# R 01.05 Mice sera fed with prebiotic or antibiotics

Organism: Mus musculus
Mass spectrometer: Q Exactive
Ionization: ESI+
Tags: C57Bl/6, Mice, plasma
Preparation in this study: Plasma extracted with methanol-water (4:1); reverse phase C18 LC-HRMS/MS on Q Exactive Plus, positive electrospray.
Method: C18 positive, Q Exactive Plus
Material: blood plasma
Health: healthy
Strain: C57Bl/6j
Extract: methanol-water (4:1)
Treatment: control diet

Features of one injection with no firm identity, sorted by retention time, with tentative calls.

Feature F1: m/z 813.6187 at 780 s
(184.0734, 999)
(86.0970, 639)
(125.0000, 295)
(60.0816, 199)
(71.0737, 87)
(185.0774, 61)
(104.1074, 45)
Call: No formula scored well. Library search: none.

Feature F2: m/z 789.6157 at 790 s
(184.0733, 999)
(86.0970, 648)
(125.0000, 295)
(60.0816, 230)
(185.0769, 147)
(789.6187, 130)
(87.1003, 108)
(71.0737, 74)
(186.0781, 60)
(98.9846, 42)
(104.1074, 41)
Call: Tentatively the lipid PC 36:1 (C44H86NO8P, [M+H]+). What was isolated is the M+1 isotope of that ion.

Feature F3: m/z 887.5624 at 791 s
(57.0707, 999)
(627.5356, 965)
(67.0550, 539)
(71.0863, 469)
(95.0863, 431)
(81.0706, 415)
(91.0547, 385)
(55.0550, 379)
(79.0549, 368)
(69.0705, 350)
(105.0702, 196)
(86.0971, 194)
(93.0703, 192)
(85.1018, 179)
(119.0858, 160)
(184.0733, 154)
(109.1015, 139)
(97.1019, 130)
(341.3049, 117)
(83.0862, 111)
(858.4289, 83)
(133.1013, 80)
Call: No formula scored well. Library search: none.

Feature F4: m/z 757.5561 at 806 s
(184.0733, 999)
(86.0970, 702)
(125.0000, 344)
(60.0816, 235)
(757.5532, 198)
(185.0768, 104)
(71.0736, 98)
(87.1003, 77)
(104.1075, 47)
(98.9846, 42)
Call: Lipid PC 34:3 (C42H78NO8P, [M+H]+); chains and positions are not fixed. What was isolated is the M+1 isotope of that ion.

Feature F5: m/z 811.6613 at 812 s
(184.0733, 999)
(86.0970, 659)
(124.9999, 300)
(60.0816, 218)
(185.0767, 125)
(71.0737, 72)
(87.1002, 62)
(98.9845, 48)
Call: No formula scored well. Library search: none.

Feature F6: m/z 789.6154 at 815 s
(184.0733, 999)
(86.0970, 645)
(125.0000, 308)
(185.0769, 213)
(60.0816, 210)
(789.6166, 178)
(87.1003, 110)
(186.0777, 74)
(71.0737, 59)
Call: No formula scored well. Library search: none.

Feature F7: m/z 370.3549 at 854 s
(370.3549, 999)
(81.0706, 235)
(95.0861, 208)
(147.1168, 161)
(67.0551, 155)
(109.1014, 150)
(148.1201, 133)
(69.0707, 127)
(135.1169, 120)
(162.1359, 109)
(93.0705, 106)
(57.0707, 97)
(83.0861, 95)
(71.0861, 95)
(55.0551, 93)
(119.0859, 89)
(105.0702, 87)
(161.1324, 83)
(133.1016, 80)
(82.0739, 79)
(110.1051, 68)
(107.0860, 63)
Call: The ion is C27H45+. Likely class: Steroids and steroid derivatives. What was isolated is the M+1 isotope of that ion.

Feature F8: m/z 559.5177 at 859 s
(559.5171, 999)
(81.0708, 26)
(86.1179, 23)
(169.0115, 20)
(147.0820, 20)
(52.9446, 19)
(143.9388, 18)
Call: Tentative composition C34H68N2NaO2+. Another ion of the same compound would help confirm this.

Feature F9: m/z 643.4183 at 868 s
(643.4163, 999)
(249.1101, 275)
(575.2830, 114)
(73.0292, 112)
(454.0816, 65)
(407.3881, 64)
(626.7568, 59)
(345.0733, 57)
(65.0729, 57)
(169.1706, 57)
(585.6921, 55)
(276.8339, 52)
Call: No formula scored well. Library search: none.

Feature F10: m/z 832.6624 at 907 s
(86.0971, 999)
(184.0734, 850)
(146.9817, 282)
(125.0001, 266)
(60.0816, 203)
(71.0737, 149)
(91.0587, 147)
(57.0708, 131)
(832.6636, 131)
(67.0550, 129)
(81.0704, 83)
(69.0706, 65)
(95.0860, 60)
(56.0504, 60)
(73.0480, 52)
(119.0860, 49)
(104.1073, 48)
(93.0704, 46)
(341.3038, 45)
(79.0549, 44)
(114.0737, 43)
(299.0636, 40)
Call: No formula scored well. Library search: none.

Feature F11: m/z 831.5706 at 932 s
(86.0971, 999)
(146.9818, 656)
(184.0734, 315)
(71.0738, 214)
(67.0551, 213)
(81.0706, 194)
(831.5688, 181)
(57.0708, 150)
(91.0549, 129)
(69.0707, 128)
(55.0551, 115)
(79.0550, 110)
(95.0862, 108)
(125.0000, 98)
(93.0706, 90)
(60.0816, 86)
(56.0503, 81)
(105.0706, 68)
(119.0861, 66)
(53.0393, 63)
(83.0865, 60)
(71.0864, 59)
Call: Likely the lipid PC 38:5 (C46H82NO8P, [M+Na]+). What was isolated is the M+1 isotope of that ion.

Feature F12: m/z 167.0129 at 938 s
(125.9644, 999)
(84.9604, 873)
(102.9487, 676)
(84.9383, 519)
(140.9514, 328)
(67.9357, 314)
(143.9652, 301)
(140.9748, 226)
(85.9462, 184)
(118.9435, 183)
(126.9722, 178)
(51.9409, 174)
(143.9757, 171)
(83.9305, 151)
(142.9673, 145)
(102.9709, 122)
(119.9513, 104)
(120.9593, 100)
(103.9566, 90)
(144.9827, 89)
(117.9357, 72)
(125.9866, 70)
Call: Reads as inorganic or metal-containing ion. This scan alone may not settle the call.

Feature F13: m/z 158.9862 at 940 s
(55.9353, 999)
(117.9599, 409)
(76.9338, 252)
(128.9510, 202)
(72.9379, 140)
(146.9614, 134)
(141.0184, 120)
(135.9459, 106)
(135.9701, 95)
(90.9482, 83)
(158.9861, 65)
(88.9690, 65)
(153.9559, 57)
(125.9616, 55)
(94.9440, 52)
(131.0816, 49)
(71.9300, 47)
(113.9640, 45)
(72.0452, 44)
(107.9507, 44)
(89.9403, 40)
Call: Reads as inorganic or metal-containing ion.

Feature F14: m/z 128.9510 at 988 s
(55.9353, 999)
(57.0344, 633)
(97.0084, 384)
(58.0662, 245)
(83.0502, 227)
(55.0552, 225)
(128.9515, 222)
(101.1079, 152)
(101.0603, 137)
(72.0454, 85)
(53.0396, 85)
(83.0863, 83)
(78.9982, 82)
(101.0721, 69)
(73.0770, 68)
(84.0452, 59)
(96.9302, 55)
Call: Tentative composition C2H3Cl2O2+. The call may need more than this one scan. Much of the strong signal is not assigned to this ion.

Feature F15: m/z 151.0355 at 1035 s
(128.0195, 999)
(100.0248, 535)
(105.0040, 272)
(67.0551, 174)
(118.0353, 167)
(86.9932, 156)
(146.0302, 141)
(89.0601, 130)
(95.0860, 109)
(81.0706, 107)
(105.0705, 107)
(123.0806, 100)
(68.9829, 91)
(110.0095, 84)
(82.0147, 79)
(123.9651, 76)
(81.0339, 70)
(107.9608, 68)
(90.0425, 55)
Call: Reads as magnesium adduct ion (MgC5H7N2O2+).
